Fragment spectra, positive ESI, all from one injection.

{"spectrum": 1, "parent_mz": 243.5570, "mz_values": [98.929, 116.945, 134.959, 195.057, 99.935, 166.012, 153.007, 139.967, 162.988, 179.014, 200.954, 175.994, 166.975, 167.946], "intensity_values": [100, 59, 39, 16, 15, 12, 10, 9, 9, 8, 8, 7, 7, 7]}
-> Likely inorganic or metal-containing ion. (p = 0.80). tR 3.1 min.

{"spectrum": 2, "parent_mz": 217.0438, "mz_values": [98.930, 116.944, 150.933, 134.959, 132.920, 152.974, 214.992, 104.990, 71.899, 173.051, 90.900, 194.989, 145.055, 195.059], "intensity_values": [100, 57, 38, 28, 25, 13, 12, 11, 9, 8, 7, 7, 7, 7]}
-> Likely inorganic or metal-containing ion. (p = 0.80). tR 3.4 min.

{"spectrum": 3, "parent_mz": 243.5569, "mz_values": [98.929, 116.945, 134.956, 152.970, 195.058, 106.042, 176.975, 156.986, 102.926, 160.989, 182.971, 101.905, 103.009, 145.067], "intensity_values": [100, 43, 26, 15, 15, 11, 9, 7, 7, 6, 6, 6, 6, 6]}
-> Likely inorganic or metal-containing ion. (p = 0.80). tR 3.9 min.

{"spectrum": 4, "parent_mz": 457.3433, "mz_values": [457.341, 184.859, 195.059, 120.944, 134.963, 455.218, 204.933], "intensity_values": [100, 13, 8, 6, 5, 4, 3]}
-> Best ion formula, uncertain: C24H51NaO4P+. tR 6.1 min.

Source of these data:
Mass spectrometer: impact HD
Run details: run type: blank
Data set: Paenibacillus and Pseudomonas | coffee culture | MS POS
Keywords: Coffee, Microbial culture
